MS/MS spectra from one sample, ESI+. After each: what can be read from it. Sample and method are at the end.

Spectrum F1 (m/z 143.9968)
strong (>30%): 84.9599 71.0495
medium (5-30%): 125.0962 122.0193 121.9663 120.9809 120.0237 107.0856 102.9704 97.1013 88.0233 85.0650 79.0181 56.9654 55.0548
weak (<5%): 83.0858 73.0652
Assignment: Likely calcium adduct ion: CaC3H6NO3+. Confidence 0.54. RT = 1.1 min

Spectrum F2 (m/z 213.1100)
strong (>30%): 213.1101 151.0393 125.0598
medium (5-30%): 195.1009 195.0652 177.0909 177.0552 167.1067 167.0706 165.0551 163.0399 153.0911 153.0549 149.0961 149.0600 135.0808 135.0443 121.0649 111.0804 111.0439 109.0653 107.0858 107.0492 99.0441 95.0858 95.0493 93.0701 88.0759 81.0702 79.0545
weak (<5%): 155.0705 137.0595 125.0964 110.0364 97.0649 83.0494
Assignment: Ion formula probably C9H18NaO4+. The call may need more than this one scan. RT = 1.1 min

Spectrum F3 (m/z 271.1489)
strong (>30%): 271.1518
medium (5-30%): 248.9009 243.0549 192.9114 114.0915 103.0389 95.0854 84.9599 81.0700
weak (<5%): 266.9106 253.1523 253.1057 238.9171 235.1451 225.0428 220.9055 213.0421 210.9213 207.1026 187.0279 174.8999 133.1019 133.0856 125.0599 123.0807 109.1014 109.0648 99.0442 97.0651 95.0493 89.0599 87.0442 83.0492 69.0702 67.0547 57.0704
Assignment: Low-mass fragments fit 109.1014 C8H13+, 95.0854 C7H11+, 89.0599 C4H9O2+, 87.0442 C4H7O2+, 81.0700 C6H9+, 69.0702 C5H9+, 67.0547 C5H7+, 57.0704 C4H9+. RT = 1.1 min

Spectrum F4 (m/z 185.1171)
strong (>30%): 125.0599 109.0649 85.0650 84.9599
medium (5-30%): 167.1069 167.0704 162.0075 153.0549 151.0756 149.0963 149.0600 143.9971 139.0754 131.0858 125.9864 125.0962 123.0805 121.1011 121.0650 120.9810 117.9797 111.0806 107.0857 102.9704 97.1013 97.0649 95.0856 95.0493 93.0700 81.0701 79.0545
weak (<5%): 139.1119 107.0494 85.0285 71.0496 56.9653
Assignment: C10H17O3+; most likely C10H16O3 as [M+H]+. No structure assigned. Confidence 0.85. RT = 1.1 min.
Peaks: 71.0496 = C4H7O+ (C6H10O2 lost) | 79.0545 = C6H7+ (C4H10O3 lost) | 81.0701 = C6H9+ (C4H8O3 lost) | 85.0285 = C4H5O2+ (C6H12O lost) | 85.0650 = C5H9O+ (C5H8O2 lost) | 93.0700 = C7H9+ (C3H8O3 lost) | 95.0493 = C6H7O+ (C4H10O2 lost) | 95.0856 = C7H11+ (C3H6O3 lost) | 97.0649 = C6H9O+ (C4H8O2 lost) | 97.1013 = C7H13+ (C3H4O3 lost) | 107.0494 = C7H7O+ (C3H10O2 lost) | 107.0857 = C8H11+ (C2H6O3 lost) | 109.0649 = C7H9O+ (C3H8O2 lost) | 111.0806 = C7H11O+ (C3H6O2 lost) | 121.0650 = C8H9O+ (C2H8O2 lost) | 125.0599 = C7H9O2+ (C3H8O lost) | 131.0858 = C10H11+ (3 H2O lost) | 139.0754 = C8H11O2+ (C2H6O lost) | 139.1119 = C9H15O+ (CH2O2 lost) | 149.0963 = C10H13O+ (2 H2O lost) | 151.0756 = C9H11O2+ (CH6O lost) | 167.1069 = C10H15O2+ (H2O lost)

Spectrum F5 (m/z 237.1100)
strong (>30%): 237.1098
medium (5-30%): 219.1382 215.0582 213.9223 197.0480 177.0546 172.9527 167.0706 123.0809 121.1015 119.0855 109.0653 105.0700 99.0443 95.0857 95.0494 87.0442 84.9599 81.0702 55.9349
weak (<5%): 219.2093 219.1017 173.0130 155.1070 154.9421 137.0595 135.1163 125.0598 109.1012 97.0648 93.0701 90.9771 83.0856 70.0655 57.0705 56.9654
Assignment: Low-mass fragments fit 135.1163 C10H15+, 109.1012 C8H13+, 109.0653 C7H9O+, 95.0857 C7H11+, 93.0701 C7H9+, 87.0442 C4H7O2+, 83.0856 C6H11+, 81.0702 C6H9+, 70.0655 C4H8N+, 57.0705 C4H9+. RT = 1.2 min

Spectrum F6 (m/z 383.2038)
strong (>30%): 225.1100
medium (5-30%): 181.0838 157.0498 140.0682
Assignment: Candidate ion formulas, none certain: C18H32NaO7+, score 0.29. RT = 1.2 min

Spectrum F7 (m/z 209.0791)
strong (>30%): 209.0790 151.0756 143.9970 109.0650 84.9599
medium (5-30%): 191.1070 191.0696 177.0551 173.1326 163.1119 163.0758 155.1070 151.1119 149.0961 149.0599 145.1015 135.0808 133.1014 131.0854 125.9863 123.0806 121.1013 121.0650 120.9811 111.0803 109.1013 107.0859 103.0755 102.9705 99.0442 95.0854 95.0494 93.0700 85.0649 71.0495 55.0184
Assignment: Ion formula probably C9H14NaO4+. This ion alone may not settle the call. RT = 1.2 min

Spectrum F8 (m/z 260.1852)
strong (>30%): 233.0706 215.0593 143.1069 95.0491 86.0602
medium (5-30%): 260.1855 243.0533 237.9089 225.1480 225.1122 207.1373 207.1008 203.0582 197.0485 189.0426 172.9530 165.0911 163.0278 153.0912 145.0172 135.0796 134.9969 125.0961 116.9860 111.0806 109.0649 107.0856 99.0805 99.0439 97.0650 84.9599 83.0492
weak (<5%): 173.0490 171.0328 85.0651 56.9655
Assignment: Ion formula probably C13H26NO4+. A better scan would help confirm this. Some main peaks are unassigned, so the spectrum may be mixed. RT = 1.2 min

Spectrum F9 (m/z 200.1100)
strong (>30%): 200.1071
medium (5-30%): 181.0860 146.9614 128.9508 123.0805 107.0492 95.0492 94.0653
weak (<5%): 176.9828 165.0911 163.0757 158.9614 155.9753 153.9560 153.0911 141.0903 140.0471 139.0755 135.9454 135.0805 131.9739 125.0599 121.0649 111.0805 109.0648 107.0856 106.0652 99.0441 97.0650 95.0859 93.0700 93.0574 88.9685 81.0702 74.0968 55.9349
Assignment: Low-mass fragments fit 107.0856 C8H11+, 95.0859 C7H11+, 94.0653 C6H8N+, 93.0700 C7H9+, 81.0702 C6H9+, 74.0968 C4H12N+. RT = 1.3 min

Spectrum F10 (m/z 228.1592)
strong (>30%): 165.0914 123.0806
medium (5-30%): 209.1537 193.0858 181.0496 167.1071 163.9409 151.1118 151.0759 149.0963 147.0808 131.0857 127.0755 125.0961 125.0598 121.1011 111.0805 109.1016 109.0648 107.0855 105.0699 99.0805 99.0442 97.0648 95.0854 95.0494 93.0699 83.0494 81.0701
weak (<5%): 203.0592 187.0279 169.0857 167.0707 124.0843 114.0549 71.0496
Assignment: C12H22NO3+; most likely C12H18O3 as [M+NH4]+. No structure assigned. Confidence 0.80. RT = 1.3 min.
Peaks: 71.0496 = C4H7O+ (C8H15NO2 lost) | 81.0701 = C6H9+ (C6H13NO3 lost) | 83.0494 = C5H7O+ (C7H15NO2 lost) | 93.0699 = C7H9+ (C5H13NO3 lost) | 95.0494 = C6H7O+ (C6H15NO2 lost) | 95.0854 = C7H11+ (C5H11NO3 lost) | 97.0648 = C6H9O+ (C6H13NO2 lost) | 99.0442 = C5H7O2+ (C7H15NO lost) | 99.0805 = C6H11O+ (C6H11NO2 lost) | 105.0699 = C8H9+ (C4H13NO3 lost) | 107.0855 = C8H11+ (C4H11NO3 lost) | 109.0648 = C7H9O+ (C5H13NO2 lost) | 109.1016 = C8H13+ (C4H9NO3 lost) | 111.0805 = C7H11O+ (C5H11NO2 lost) | 125.0598 = C7H9O2+ (C5H13NO lost) | 127.0755 = C7H11O2+ (C5H11NO lost) | 131.0857 = C10H11+ (C2H11NO3 lost) | 147.0808 = C10H11O+ (C2H11NO2 lost) | 149.0963 = C10H13O+ (C2H9NO2 lost) | 151.0759 = C9H11O2+ (C3H11NO lost) | 151.1118 = C10H15O+ (C2H7NO2 lost) | 165.0914 = C10H13O2+ (C2H9NO lost) | 167.1071 = C10H15O2+ (C2H7NO lost) | 169.0857 = C9H13O3+ (C3H9N lost)

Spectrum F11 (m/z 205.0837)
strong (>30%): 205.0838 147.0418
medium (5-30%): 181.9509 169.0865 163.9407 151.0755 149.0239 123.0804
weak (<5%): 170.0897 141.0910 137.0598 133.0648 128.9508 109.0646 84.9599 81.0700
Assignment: Ion formula probably C10H14NaO3+. Confidence 0.78. RT = 1.3 min.
Peaks: 81.0700 = C6H9+ (C4H5NaO3 lost) | 109.0646 = C7H9O+ (C3H5NaO2 lost) | 133.0648 = C9H9O+ (CH5NaO2 lost) | 137.0598 = C8H9O2+ (C2H5NaO lost) | 141.0910 = C8H13O2+ (C2HNaO lost) | 147.0418 = C7H8NaO2+ (C3H6O lost) | 151.0755 = C9H11O2+ (CH3NaO lost) | 169.0865 = C9H13O3+ (CHNa lost) | 205.0838 = C10H14NaO3+ (precursor)

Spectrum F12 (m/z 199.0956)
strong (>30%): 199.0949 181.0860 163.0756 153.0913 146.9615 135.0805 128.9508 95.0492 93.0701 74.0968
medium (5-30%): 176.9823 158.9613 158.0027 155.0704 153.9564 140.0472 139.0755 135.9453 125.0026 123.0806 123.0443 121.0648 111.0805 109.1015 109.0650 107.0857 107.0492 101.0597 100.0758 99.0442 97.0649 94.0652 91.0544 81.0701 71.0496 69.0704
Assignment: Mass differences fit H2O to 181.0860, 2 H2O to 163.0756, CH2O2 to 153.0913, CH2O2 + H2O to 135.0805. Low-mass fragments fit 109.1015 C8H13+, 107.0857 C8H11+, 94.0652 C6H8N+, 93.0701 C7H9+, 91.0544 C7H7+, 81.0701 C6H9+, 71.0496 C4H7O+, 69.0704 C5H9+. RT = 1.3 min

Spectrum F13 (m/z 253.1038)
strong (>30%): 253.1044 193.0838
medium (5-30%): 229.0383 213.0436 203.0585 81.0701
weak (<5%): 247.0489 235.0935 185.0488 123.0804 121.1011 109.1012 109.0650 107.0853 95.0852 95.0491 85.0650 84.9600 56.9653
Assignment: Ion formula probably C11H18NaO5+. Confidence 0.74. RT = 1.3 min.
Peaks: 81.0701 = C6H9+ (C5H9NaO5 lost) | 85.0650 = C5H9O+ (C6H9NaO4 lost) | 95.0491 = C6H7O+ (C5H11NaO4 lost) | 95.0852 = C7H11+ (C4H7NaO5 lost) | 107.0853 = C8H11+ (C3H7NaO5 lost) | 109.0650 = C7H9O+ (C4H9NaO4 lost) | 109.1012 = C8H13+ (C3H5NaO5 lost) | 193.0838 = C9H14NaO3+ (C2H4O2 lost) | 235.0935 = C11H16NaO4+ (H2O lost) | 253.1044 = C11H18NaO5+ (precursor)

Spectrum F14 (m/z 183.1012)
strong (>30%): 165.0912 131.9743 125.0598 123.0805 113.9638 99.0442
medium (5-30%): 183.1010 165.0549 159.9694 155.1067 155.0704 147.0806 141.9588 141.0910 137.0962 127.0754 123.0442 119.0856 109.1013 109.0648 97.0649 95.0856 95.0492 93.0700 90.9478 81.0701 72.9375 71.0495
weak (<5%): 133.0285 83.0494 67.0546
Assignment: C10H15O3+; most likely C10H14O3 as [M+H]+. No structure assigned. Confidence 0.77. RT = 1.3 min.
Peaks: 67.0546 = C5H7+ (C5H8O3 lost) | 71.0495 = C4H7O+ (C6H8O2 lost) | 81.0701 = C6H9+ (C4H6O3 lost) | 83.0494 = C5H7O+ (C5H8O2 lost) | 93.0700 = C7H9+ (C3H6O3 lost) | 95.0492 = C6H7O+ (C4H8O2 lost) | 95.0856 = C7H11+ (C3H4O3 lost) | 97.0649 = C6H9O+ (C4H6O2 lost) | 99.0442 = C5H7O2+ (C5H8O lost) | 109.0648 = C7H9O+ (C3H6O2 lost) | 109.1013 = C8H13+ (C2H2O3 lost) | 119.0856 = C9H11+ (CH2O2 + H2O lost) | 123.0442 = C7H7O2+ (C3H8O lost) | 125.0598 = C7H9O2+ (C3H6O lost) | 127.0754 = C7H11O2+ (C3H4O lost) | 137.0962 = C9H13O+ (CH2O2 lost) | 141.0910 = C8H13O2+ (C2H2O lost) | 147.0806 = C10H11O+ (2 H2O lost) | 155.0704 = C8H11O3+ (C2H4 lost) | 155.1067 = C9H15O2+ (CO lost) | 165.0912 = C10H13O2+ (H2O lost) | 183.1010 = C10H15O3+ (precursor)

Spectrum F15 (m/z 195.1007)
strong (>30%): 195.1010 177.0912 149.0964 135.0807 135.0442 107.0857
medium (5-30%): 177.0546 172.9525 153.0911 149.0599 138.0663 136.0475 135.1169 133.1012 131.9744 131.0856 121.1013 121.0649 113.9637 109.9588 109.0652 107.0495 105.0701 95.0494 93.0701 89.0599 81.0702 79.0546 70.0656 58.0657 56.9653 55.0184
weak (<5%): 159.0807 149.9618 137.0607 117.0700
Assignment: Mass differences fit H2O to 177.0912, CH2O2 to 149.0964, C2H4O2 to 135.0807, CH2O2 + H2O to 131.0856. Low-mass fragments fit 137.0607 C8H9O2+, 135.1169 C10H15+, 131.0856 C10H11+, 117.0700 C9H9+, 109.0652 C7H9O+, 107.0857 C8H11+, 107.0495 C7H7O+, 105.0701 C8H9+, 93.0701 C7H9+, 89.0599 C4H9O2+, 81.0702 C6H9+, 79.0546 C6H7+, 70.0656 C4H8N+, 58.0657 C3H8N+, 55.0184 C3H3O+. RT = 1.3 min

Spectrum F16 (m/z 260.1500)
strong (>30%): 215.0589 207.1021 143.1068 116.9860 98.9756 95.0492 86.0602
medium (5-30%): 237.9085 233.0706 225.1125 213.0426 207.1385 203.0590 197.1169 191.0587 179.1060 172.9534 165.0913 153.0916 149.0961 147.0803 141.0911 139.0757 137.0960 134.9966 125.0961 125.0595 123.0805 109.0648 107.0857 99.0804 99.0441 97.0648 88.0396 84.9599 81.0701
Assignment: Ion formula probably C12H22NO5+. Confidence 0.86. RT = 1.4 min.
Peaks: 81.0701 = C6H9+ (C6H13NO5 lost) | 95.0492 = C6H7O+ (C6H15NO4 lost) | 97.0648 = C6H9O+ (C6H13NO4 lost) | 99.0441 = C5H7O2+ (C7H15NO3 lost) | 99.0804 = C6H11O+ (C6H11NO4 lost) | 107.0857 = C8H11+ (C4H11NO5 lost) | 109.0648 = C7H9O+ (C5H13NO4 lost) | 125.0595 = C7H9O2+ (C5H13NO3 lost) | 137.0960 = C9H13O+ (C3H9NO4 lost) | 139.0757 = C8H11O2+ (C4H11NO3 lost) | 141.0911 = C8H13O2+ (C4H9NO3 lost) | 143.1068 = C8H15O2+ (C4H7NO3 lost) | 147.0803 = C10H11O+ (C2H11NO4 lost) | 149.0961 = C10H13O+ (C2H9NO4 lost) | 153.0916 = C9H13O2+ (C3H9NO3 lost) | 165.0913 = C10H13O2+ (C2H9NO3 lost) | 179.1060 = C11H15O2+ (CH7NO3 lost) | 197.1169 = C11H17O3+ (CH5NO2 lost) | 207.1021 = C12H15O3+ (2 H2O + NH3 lost) | 225.1125 = C12H17O4+ (H2O + NH3 lost)

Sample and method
Sample origin: Homo sapiens
Acquired on: Q Exactive
Sample metadata: material: arm skin; method: C18 positive ESI, Q Exactive; extract: ethanol-water (9:1); clinical group: healthy
Project: Amerindians UrbanizationGradient
Keywords: feces, urine, skin, urban
